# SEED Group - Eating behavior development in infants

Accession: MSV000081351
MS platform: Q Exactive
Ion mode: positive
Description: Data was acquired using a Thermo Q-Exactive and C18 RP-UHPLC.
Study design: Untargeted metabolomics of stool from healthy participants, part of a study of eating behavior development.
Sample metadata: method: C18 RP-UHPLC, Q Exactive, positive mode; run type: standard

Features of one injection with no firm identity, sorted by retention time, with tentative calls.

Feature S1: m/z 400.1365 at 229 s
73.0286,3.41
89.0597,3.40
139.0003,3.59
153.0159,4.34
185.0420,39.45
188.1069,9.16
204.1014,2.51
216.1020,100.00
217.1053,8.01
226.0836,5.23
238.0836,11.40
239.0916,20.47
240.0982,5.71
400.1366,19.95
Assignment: Likely formula C19H23NO7 ([M+Na]+, ion C19H23NNaO7+). (p = 0.85).
Annotated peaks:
400.1366 C19H23NNaO7+ precursor
239.0916 C12H15O5+ (loss of C7H8NNaO2)
238.0836 C13H13NNaO2+ (loss of C6H10O5)
226.0836 C12H13NNaO2+ (loss of C7H10O5)
216.1020 C13H14NO2+ (loss of C6H9NaO5)
188.1069 C12H14NO+
185.0420 C6H10NaO5+
153.0159 C5H6NaO4+

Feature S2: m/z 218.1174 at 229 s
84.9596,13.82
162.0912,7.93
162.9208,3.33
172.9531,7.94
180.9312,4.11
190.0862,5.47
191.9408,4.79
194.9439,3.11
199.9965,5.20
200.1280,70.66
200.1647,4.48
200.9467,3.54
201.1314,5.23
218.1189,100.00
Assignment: Best ion formula, uncertain: C13H16NO2+. This spectrum alone may not be enough to confirm it.

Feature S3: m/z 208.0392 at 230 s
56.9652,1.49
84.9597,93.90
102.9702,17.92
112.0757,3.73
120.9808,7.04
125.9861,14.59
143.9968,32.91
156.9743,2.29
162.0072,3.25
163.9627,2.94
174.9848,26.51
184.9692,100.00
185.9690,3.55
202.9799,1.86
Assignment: Likely inorganic or metal-containing ion. (p = 0.80)

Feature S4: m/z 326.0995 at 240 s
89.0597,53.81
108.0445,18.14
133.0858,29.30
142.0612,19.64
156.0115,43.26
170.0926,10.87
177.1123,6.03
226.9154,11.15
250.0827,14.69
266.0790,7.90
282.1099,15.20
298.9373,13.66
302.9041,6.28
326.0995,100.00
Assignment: Losses from the precursor: CO2 to 282.1099, C2H4O2 to 266.0790. Fragments with one fitting formula: 108.0445 C6H6NO+, 89.0597 C4H9O2+. No confident formula. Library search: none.

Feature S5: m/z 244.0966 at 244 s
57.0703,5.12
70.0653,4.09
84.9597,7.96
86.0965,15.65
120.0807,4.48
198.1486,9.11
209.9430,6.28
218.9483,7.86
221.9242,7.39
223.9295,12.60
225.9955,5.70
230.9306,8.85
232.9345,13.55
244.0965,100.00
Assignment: Fragments with one fitting formula: 120.0807 C8H10N+, 86.0965 C5H12N+, 70.0653 C4H8N+, 57.0703 C4H9+. No confident formula. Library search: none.

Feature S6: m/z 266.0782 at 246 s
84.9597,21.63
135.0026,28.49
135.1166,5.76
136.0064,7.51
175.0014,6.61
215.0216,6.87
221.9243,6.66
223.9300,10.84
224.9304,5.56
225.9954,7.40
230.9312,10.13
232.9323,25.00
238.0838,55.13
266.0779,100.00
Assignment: Losses from the precursor: CO to 238.0838. No confident formula. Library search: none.

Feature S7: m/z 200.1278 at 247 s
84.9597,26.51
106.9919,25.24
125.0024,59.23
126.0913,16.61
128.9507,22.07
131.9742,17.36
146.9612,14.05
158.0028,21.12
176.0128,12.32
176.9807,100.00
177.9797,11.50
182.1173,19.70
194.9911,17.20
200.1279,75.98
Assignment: Best ion formula, uncertain: C10H18NO3+. This spectrum alone may not be enough to confirm it. Some main peaks are unassigned, so the spectrum may be mixed.

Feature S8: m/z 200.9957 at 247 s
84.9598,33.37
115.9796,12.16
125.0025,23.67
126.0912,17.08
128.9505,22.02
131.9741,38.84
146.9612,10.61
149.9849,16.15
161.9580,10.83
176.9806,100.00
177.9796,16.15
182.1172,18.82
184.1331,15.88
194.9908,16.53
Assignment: No confident formula. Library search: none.

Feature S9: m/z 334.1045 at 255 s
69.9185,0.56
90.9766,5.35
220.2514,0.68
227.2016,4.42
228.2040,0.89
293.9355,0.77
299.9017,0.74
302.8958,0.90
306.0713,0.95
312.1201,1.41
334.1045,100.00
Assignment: The ion is C18H17NNaO4+. Another ion of the same compound would help confirm this.

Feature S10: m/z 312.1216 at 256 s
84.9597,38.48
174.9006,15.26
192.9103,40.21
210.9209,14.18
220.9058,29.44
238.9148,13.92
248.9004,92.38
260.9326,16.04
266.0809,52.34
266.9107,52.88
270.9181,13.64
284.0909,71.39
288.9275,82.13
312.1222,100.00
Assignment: The ion is C18H18NO4+. Some main peaks are unassigned, so the spectrum may be mixed.

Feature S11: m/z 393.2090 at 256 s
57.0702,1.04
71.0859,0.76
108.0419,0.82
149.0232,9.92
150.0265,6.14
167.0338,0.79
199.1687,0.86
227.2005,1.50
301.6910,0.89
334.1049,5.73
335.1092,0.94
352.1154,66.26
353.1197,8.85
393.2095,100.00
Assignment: The ion is C16H34NaO9+. Another ion of the same compound would help confirm this.

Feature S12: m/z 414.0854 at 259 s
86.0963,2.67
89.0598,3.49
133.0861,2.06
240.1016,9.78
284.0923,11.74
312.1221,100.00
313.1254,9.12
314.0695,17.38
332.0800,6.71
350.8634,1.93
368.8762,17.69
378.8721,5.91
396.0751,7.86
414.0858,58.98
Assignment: Likely inorganic or metal-containing ion. This scan alone may not settle the call. (p = 0.78)

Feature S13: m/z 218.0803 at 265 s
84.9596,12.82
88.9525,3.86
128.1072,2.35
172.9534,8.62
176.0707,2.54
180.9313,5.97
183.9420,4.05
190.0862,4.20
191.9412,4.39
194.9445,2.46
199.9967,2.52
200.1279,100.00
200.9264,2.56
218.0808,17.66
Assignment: Best ion formula, uncertain: C12H12NO3+. This scan alone may not settle the call.

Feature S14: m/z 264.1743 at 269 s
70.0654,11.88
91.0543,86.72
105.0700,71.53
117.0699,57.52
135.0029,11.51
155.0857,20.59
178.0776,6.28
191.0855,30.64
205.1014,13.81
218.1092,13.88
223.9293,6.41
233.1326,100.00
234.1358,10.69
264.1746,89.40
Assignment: [M+H]+ of C19H21N, probably Nortriptyline, CNCCC=C1c2ccccc2CCc2ccccc21. (p = 0.75).
Structure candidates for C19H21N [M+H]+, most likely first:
Nortriptyline, CNCCC=C1c2ccccc2CCc2ccccc21: 0.75
none of these: 0.25
Annotated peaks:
264.1746 C19H22N+ precursor
233.1326 C18H17+ (loss of CH5N)
218.1092 C17H14+•
205.1014 C16H13+ (loss of C3H9N)
191.0855 C15H11+ (loss of C4H11N)
155.0857 C12H11+ (loss of C7H11N)
117.0699 C9H9+ (loss of C10H13N)
105.0700 C8H9+ (loss of C11H13N)
91.0543 C7H7+ benzyl/tropylium
70.0654 C4H8N+ (loss of C15H14)

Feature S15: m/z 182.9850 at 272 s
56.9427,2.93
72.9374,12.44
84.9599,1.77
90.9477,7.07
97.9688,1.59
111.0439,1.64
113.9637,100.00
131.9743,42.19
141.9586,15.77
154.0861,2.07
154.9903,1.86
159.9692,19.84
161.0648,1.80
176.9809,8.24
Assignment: Likely inorganic or metal-containing ion. (p = 0.80)

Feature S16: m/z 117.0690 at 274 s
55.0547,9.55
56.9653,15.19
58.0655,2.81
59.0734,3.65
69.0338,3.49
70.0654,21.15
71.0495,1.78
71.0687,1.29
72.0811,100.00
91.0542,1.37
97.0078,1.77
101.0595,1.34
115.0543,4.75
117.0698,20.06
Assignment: Fragments with one fitting formula: 55.0547 C4H7+. No confident formula. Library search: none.

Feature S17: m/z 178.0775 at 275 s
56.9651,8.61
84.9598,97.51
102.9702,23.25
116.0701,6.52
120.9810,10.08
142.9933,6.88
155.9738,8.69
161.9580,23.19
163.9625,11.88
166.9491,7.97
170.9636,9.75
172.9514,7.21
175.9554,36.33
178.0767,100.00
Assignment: Fragments with one fitting formula: 116.0701 C5H10NO2+. No confident formula. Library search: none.

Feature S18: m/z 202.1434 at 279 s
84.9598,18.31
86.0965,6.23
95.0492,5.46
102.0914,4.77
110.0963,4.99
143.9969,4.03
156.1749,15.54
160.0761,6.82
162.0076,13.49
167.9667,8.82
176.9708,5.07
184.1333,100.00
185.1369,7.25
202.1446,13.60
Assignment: Best ion formula, uncertain: C10H20NO3+. (p = 0.88).
Annotated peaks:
202.1446 C10H20NO3+ precursor
184.1333 C10H18NO2+ (loss of H2O)
110.0963 C7H12N+ (loss of C3H8O3)
102.0914 C5H12NO+ (loss of C5H8O2)
95.0492 C6H7O+ (loss of C4H13NO2)
86.0965 C5H12N+ (loss of C5H8O3)

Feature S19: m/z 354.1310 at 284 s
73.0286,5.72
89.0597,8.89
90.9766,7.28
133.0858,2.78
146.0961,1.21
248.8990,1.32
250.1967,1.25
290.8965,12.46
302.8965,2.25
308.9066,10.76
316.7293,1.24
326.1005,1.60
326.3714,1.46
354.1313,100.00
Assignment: The ion is C18H21NNaO5+. Another ion of the same compound would help confirm this.

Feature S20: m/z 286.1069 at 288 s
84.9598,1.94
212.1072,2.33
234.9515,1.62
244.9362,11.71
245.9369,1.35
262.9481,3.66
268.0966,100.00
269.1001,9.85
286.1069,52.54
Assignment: [M+H]+ of C16H15NO4, probably Coumarin 343, O=C(O)c1cc2cc3c4c(c2oc1=O)CCCN4CCC3. (p = 0.75).
Structure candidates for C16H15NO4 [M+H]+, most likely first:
Coumarin 343, O=C(O)c1cc2cc3c4c(c2oc1=O)CCCN4CCC3: 0.75
none of these: 0.25
Annotated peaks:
286.1069 C16H16NO4+ precursor
268.0966 C16H14NO3+ (loss of H2O)

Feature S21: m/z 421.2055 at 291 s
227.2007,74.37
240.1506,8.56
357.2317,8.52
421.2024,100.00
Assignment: Likely formula C17H34O10 ([M+Na]+, ion C17H34NaO10+). Another ion of the same compound would help confirm this. (p = 0.76).
Annotated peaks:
421.2024 C17H34NaO10+ precursor
227.2007 C14H27O2+ (loss of C3H7NaO8)

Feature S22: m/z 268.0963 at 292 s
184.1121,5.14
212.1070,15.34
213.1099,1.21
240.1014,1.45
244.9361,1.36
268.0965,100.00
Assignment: The ion is C16H14NO3+. Likely class: Coumarins and derivatives. (p = 0.98).
Structure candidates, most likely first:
Coumarin 343, O=C(O)c1cc2cc3c4c(c2oc1=O)CCCN4CCC3 as [M+H-H2O]+: 0.30
Cc1cc(=O)oc2c1c(=O)n1c3c(cccc23)CCC1 as [M+H]+: 0.06
none of these: 0.64
Annotated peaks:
268.0965 C16H14NO3+ precursor
240.1014 C15H14NO2+ (loss of CO)
212.1070 C14H14NO+ (loss of C2O2)
184.1121 C13H14N+ (loss of C3O3)

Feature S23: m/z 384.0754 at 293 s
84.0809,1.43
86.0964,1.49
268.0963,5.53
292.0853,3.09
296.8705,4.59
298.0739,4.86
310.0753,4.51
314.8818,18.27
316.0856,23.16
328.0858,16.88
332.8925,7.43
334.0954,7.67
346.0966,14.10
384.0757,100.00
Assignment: Losses from the precursor: C2H2O3 to 310.0753. Fragments with one fitting formula: 86.0964 C5H12N+, 84.0809 C5H10N+. No confident formula. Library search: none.

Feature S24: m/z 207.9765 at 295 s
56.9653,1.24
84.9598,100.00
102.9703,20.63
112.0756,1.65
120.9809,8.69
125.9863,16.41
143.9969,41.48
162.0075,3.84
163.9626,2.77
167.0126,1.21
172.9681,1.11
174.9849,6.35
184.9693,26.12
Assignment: Likely inorganic or metal-containing ion. (p = 0.80)

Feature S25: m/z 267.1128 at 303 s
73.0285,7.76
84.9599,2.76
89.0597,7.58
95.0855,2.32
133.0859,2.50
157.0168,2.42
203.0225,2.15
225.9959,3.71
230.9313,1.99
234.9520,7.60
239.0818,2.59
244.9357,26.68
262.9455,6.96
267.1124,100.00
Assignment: Fragments with one fitting formula: 95.0855 C7H11+, 89.0597 C4H9O2+, 73.0285 C3H5O2+. No confident formula. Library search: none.

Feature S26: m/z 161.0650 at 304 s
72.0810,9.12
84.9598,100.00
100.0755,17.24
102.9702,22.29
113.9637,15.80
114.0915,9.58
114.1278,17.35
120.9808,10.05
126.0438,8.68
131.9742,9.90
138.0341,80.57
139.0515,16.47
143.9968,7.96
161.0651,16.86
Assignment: No confident formula. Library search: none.

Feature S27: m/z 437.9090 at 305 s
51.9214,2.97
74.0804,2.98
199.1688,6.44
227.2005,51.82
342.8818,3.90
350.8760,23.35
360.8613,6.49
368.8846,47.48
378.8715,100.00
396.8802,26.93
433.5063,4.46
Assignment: Likely inorganic or metal-containing ion. (p = 0.80)

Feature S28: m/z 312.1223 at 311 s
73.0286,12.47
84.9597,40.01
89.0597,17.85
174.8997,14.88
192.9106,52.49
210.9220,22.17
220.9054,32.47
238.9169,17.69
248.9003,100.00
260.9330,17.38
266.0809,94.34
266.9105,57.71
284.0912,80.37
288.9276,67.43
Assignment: The ion is C18H18NO4+. Some main peaks are unassigned, so the spectrum may be mixed.

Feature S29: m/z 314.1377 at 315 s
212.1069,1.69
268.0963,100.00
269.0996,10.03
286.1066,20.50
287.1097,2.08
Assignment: [M+H]+ of C18H19NO4, probably Coumarin 314, CCOC(=O)c1cc2cc3c4c(c2oc1=O)CCCN4CCC3. (p = 0.89).
Structure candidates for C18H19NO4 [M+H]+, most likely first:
Coumarin 314, CCOC(=O)c1cc2cc3c4c(c2oc1=O)CCCN4CCC3: 0.89
none of these: 0.11
Annotated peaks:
286.1066 C16H16NO4+ (loss of C2H4)
268.0963 C16H14NO3+ (loss of C2H6O)
